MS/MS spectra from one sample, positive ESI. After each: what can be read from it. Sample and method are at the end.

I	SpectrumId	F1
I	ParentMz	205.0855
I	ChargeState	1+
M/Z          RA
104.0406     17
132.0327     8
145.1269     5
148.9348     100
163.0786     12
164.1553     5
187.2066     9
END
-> Tentative composition C12H13O3+. This scan alone may not settle the call. Much of the strong signal is not assigned to this ion. Retention time: 12.3 min.

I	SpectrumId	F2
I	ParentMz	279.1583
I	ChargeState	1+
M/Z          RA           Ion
149.0232     100          C8H5O3+
220.9693     5
END
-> C16H23O4+; most likely C16H22O4 as [M+H]+. No structure assigned. Likely class: Benzene and substituted derivatives. Estimated probability 0.82. Retention time: 12.6 min.
Structure candidates for C16H22O4 [M+H]+, most likely first: 9% Diisobutyl phthalate, CC(C)COC(=O)c1ccccc1C(=O)OCC(C)C; 9% Dibutyl phthalate, CCCCOC(=O)c1ccccc1C(=O)OCCCC; 7% Octyl hydrogen phthalate, CCCCCCCCOC(=O)c1ccccc1C(=O)O; 75% other

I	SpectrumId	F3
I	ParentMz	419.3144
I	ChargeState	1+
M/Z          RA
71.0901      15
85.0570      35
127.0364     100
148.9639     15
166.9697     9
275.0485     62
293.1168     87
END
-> Tentative composition C26H43O4+. Much of the strong signal is not assigned to this ion. Retention time: 12.7 min.

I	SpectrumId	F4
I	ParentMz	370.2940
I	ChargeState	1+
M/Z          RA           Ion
95.1241      3
98.0768      10
123.0308     100          C6H5NO2+•
146.9403     5
148.1270     3
149.0555     4
154.1143     33
199.1983     30
217.1296     12
247.1759     3
281.0342     7
282.1855     23
311.3232     4
339.4012     6
END
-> Tentative composition C21H40NO4+. This scan alone may not settle the call. Estimated probability 0.80. Retention time: 12.8 min.

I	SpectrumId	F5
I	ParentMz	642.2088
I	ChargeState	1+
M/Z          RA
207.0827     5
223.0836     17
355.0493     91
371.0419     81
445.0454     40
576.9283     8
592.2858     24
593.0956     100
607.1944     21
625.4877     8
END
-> Reads as siloxane background ion. This scan alone may not settle the call. Estimated probability 0.93. Retention time: 12.9 min.

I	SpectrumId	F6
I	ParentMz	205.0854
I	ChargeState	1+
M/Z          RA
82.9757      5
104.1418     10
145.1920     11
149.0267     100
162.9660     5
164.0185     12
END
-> Tentative composition C12H13O3+. This scan alone may not settle the call. Much of the strong signal is not assigned to this ion. Retention time: 13.1 min.

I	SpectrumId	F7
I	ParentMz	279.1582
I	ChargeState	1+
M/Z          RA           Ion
149.0232     100          C8H5O3+
220.9708     4
END
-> C16H23O4+; most likely C16H22O4 as [M+H]+. No structure assigned. Likely class: Benzene and substituted derivatives. Estimated probability 0.80. Retention time: 13.3 min.
Structure candidates for C16H22O4 [M+H]+, most likely first: 29% Dibutyl phthalate, CCCCOC(=O)c1ccccc1C(=O)OCCCC; 8% Diisobutyl phthalate, CC(C)COC(=O)c1ccccc1C(=O)OCC(C)C; 6% Octyl hydrogen phthalate, CCCCCCCCOC(=O)c1ccccc1C(=O)O; 57% other

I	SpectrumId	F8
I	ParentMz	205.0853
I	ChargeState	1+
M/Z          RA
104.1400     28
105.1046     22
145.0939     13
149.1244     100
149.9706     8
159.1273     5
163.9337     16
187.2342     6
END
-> Tentative composition C12H13O3+. This scan alone may not settle the call. Much of the strong signal is not assigned to this ion. Retention time: 13.4 min.

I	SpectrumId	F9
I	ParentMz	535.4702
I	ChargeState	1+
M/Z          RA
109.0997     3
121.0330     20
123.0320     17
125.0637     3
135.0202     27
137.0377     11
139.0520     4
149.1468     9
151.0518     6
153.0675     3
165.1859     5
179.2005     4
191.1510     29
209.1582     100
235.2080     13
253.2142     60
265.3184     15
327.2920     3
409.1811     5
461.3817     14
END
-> Composition C34H63O4+; not identified further. This scan alone may not settle the call. Much of the strong signal is not assigned to this ion. Retention time: 13.6 min.

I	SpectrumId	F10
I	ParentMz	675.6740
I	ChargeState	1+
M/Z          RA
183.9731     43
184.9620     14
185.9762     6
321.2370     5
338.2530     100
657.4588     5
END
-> Composition C44H87N2O2+; not identified further. This scan alone may not settle the call. Much of the strong signal is not assigned to this ion. Retention time: 13.6 min.

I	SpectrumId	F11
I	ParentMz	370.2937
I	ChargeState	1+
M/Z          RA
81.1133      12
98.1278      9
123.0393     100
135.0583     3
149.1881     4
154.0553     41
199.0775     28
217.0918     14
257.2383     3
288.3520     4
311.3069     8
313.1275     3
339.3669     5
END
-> Tentative composition C21H40NO4+. This scan alone may not settle the call. Much of the strong signal is not assigned to this ion. Retention time: 13.7 min.

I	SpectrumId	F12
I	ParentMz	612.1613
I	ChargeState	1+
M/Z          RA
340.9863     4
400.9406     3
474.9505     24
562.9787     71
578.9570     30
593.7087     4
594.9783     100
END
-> Reads as siloxane background ion. This scan alone may not settle the call. Estimated probability 0.93. Retention time: 13.8 min.

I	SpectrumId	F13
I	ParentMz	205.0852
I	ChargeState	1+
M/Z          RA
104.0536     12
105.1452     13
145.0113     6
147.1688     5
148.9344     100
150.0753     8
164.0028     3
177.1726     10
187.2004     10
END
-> Tentative composition C12H13O3+. This scan alone may not settle the call. Much of the strong signal is not assigned to this ion. Retention time: 13.9 min.

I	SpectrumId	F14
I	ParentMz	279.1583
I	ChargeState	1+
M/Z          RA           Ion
149.0231     100          C8H5O3+
END
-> C16H23O4+; most likely C16H22O4 as [M+H]+. No structure assigned. Likely class: Benzene and substituted derivatives. Estimated probability 0.88. Retention time: 13.9 min.
Structure candidates for C16H22O4 [M+H]+, most likely first: 25% Dibutyl phthalate, CCCCOC(=O)c1ccccc1C(=O)OCCCC; 6% Diisobutyl phthalate, CC(C)COC(=O)c1ccccc1C(=O)OCC(C)C; 5% Octyl hydrogen phthalate, CCCCCCCCOC(=O)c1ccccc1C(=O)O; 64% other

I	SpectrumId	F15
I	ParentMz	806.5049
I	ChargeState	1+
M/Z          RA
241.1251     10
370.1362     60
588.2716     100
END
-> Tentative composition C48H69N3NaO6+. This scan alone may not settle the call. Retention time: 14.0 min.

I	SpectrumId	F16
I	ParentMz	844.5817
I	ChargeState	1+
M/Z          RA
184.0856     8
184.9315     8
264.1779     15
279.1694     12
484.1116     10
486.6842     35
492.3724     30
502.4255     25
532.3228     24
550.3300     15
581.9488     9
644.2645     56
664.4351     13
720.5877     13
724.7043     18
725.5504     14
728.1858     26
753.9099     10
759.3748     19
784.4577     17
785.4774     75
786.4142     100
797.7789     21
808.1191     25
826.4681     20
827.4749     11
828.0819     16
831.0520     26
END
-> Tentative composition C49H83NO8P+. Much of the strong signal is not assigned to this ion. Retention time: 14.1 min.

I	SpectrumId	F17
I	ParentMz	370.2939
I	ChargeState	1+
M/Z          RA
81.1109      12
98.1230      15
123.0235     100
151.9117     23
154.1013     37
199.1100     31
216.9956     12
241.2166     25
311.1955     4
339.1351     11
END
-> Tentative composition C21H40NO4+. Retention time: 14.1 min.

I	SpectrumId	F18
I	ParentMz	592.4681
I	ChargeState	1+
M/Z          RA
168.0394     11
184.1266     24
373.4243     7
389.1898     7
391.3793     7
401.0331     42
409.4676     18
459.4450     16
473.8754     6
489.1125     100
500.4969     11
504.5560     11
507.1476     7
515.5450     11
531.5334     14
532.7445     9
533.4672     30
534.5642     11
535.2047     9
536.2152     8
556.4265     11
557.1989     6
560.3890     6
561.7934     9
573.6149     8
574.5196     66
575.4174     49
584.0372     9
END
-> Composition C32H67NO6P+; not identified further. This scan alone may not settle the call. Retention time: 14.4 min.

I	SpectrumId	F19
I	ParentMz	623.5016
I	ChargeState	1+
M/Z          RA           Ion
131.0333     3
145.0334     5
158.9912     3
161.0714     3
171.0530     3
173.0950     5            C12H13O+
181.0685     4
183.0840     4
185.1647     4
201.0708     4
209.1923     3
293.1488     4
313.2533     28           C22H33O+
367.1724     5
400.9707     3
500.4348     100          C37H56+•
534.8696     14
535.9525     9
563.2172     3
END
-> C41H67O4+; most likely C41H68O5 as [M+H-H2O]+. No structure assigned. Likely class: Glycerolipids. This scan alone may not settle the call. Estimated probability 0.90. Retention time: 14.5 min.

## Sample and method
Source: Homo sapiens
Instrument: LTQ Velos ETD
Study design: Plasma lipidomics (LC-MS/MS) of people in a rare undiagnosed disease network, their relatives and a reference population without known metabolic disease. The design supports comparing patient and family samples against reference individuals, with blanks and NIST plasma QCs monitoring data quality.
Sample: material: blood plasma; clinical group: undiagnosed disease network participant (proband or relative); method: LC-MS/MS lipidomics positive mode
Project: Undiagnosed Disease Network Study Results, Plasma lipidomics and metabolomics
